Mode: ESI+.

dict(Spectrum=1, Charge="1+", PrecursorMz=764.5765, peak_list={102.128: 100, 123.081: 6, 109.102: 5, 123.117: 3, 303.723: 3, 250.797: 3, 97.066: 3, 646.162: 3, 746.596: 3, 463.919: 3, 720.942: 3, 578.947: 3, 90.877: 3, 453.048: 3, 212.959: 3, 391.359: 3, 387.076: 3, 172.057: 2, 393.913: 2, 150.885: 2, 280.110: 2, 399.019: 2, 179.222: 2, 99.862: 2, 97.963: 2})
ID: Fragments with one fitting formula: 123.081 C8H11O+, 109.102 C8H13+, 102.128 C6H16N+. tR 1877 s.

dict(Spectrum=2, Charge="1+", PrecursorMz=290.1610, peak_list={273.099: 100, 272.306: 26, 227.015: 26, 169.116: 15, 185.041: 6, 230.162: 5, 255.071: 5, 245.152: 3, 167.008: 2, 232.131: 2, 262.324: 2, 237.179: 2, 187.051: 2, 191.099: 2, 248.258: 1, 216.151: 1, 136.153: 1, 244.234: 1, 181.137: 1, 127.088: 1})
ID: The ion is C13H24NO6+. This scan alone may not settle the call. Some main peaks are unassigned, so the spectrum may be mixed. tR 1875 s.

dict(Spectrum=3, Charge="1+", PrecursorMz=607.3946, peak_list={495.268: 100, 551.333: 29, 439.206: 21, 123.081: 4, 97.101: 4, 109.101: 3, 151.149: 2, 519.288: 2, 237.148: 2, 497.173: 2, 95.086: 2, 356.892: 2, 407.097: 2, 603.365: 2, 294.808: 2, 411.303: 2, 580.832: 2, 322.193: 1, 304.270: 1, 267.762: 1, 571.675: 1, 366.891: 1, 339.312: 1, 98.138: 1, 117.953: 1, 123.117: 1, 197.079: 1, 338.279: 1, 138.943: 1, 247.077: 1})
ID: Losses from the precursor: C4H8 to 551.333. Assigned ions: 551.333 C34H48O4P+, 495.268 C30H40O4P+, 439.206 C26H32O4P+. Ion C38H56O4P+, likely [M+H]+ of C38H55O4P; structure open. (p = 0.84). tR 1866 s.
Candidates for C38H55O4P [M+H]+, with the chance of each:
0.16 CC(C)(C)c1ccc(OP(=O)(Oc2ccc(C(C)(C)C)cc2C(C)(C)C)Oc2ccc(C(C)(C)C)cc2C(C)(C)C)cc1 (in silico)
0.04 (2-tert-butylphenyl) bis(2,4-ditert-butylphenyl) phosphate, CC(C)(C)c1ccc(OP(=O)(Oc2ccccc2C(C)(C)C)Oc2ccc(C(C)(C)C)cc2C(C)(C)C)c(C(C)(C)C)c1
0.80 none of these

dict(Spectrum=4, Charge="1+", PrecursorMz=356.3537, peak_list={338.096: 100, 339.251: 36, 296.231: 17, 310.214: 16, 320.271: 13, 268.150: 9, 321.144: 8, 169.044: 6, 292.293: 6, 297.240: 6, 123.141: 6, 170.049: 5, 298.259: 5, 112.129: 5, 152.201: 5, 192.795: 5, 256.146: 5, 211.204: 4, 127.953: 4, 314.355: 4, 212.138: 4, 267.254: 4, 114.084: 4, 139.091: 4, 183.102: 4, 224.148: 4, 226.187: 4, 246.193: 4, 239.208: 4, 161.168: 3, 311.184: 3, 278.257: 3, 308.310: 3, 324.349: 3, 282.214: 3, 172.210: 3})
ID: Best ion formula, uncertain: C22H46NO2+. Some main peaks are unassigned, so the spectrum may be mixed. tR 1874 s.

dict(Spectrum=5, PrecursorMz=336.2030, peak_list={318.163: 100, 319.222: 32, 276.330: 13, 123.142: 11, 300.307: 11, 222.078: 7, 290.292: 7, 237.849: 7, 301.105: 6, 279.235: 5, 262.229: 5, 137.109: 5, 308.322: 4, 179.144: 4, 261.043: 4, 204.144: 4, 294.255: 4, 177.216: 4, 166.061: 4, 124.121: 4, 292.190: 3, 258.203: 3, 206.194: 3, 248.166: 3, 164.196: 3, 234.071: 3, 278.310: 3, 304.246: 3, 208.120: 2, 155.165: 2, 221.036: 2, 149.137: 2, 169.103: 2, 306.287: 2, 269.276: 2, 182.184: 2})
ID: Best ion formula, uncertain: C15H30NO7+. The call may need more than this one scan. Some main peaks are unassigned, so the spectrum may be mixed. tR 1875 s.

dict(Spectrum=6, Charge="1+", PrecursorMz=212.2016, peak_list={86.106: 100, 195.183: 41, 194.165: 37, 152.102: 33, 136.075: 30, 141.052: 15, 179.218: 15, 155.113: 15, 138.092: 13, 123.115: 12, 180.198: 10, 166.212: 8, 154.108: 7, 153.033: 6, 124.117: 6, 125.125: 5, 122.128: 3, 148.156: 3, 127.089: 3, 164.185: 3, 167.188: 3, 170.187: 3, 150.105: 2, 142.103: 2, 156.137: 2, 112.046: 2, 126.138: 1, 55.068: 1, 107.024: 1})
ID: Best ion formula, uncertain: C13H26NO+. Some main peaks are unassigned, so the spectrum may be mixed. tR 1869 s.

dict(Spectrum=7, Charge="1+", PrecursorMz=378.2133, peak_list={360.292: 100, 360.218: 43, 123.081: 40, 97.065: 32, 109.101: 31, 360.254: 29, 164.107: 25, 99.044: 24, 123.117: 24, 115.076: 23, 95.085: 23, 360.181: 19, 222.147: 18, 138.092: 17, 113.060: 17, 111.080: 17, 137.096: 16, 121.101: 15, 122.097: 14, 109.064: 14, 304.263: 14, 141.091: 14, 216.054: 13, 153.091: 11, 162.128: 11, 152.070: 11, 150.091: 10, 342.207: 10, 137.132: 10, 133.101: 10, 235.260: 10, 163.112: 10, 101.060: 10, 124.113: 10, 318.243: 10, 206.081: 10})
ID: Best ion formula, uncertain: C17H32NO8+. The call may need more than this one scan. (p = 0.72). tR 1871 s.

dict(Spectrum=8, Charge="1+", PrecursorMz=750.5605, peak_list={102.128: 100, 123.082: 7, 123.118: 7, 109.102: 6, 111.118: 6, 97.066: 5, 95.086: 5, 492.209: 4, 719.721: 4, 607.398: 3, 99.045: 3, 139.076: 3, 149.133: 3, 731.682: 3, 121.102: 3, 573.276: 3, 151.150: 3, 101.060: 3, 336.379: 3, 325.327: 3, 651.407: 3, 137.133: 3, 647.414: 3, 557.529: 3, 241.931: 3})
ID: Fragments with one fitting formula: 111.118 C8H15+, 102.128 C6H16N+, 97.066 C6H9O+. tR 1870 s.

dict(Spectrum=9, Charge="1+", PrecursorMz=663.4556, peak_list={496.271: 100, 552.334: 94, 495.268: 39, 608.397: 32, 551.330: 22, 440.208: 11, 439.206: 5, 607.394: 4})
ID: Peaks explained: 551.330 C34H48O4P+, 495.268 C30H40O4P+, 439.206 C26H32O4P+. [M+H]+ of C42H63O4P, probably Tris(2,4-di-tert-butylphenyl)phosphate, CC(C)(C)c1ccc(OP(=O)(Oc2ccc(C(C)(C)C)cc2C(C)(C)C)Oc2ccc(C(C)(C)C)cc2C(C)(C)C)c(C(C)(C)C)c1. tR 1869 s.

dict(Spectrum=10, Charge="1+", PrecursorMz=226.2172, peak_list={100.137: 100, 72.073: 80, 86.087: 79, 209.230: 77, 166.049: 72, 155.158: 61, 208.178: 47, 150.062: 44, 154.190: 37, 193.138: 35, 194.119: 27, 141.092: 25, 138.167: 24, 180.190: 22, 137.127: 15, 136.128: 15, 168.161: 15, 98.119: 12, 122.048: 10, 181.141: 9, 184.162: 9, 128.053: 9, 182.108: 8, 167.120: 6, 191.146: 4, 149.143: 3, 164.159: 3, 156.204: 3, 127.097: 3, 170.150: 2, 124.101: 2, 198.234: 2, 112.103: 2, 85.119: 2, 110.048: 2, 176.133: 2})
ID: Best ion formula, uncertain: C14H28NO+. This scan alone may not settle the call. Some main peaks are unassigned, so the spectrum may be mixed. tR 1877 s.

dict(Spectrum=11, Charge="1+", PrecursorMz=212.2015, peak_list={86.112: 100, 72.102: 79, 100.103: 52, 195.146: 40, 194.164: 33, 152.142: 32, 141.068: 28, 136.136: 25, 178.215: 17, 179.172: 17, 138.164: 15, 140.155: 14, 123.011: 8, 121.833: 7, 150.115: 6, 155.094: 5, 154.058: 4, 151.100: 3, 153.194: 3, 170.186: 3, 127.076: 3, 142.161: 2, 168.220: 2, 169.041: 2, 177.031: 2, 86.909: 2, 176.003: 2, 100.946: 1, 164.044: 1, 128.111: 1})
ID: Best ion formula, uncertain: C13H26NO+. Some main peaks are unassigned, so the spectrum may be mixed. tR 1877 s.

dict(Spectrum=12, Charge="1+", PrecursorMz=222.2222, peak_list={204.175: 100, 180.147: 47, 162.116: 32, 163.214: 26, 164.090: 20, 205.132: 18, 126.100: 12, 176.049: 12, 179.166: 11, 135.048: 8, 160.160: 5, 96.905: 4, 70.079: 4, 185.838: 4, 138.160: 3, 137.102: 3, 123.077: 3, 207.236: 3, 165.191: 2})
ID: Best ion formula, uncertain: C15H28N+. This scan alone may not settle the call. Some main peaks are unassigned, so the spectrum may be mixed. tR 1871 s.

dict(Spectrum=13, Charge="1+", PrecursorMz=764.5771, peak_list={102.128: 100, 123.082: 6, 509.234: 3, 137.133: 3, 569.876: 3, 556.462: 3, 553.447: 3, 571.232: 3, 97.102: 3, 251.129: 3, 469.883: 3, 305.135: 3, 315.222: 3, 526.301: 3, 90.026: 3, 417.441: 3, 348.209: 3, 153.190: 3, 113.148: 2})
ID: Fragments with one fitting formula: 123.082 C8H11O+, 102.128 C6H16N+. tR 1868 s.

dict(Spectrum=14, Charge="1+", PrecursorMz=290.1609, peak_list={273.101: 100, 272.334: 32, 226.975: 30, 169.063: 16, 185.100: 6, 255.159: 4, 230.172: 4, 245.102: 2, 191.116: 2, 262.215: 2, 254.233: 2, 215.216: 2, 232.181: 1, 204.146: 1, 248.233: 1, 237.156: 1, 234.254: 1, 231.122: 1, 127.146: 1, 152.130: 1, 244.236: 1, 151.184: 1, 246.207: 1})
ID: The ion is C13H24NO6+. This scan alone may not settle the call. Some main peaks are unassigned, so the spectrum may be mixed. tR 1867 s.

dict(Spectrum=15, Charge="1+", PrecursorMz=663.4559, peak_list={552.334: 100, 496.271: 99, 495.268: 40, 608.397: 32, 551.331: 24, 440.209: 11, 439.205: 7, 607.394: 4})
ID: Main product ions: 551.331 C34H48O4P+, 495.268 C30H40O4P+, 439.205 C26H32O4P+. [M+H]+ of C42H63O4P, probably Tris(2,4-di-tert-butylphenyl)phosphate, CC(C)(C)c1ccc(OP(=O)(Oc2ccc(C(C)(C)C)cc2C(C)(C)C)Oc2ccc(C(C)(C)C)cc2C(C)(C)C)c(C(C)(C)C)c1. tR 1878 s.

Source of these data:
Organism: Homo sapiens
Instrument: LTQ Orbitrap Velos
Preparation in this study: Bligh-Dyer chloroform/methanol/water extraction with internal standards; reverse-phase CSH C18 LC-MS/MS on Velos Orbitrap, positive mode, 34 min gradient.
Sample metadata: material: cells; treatment: SARS-CoV-2 infection (USA-WA1/2020); strain: HEK293T-ACE2; time: 24 h
Data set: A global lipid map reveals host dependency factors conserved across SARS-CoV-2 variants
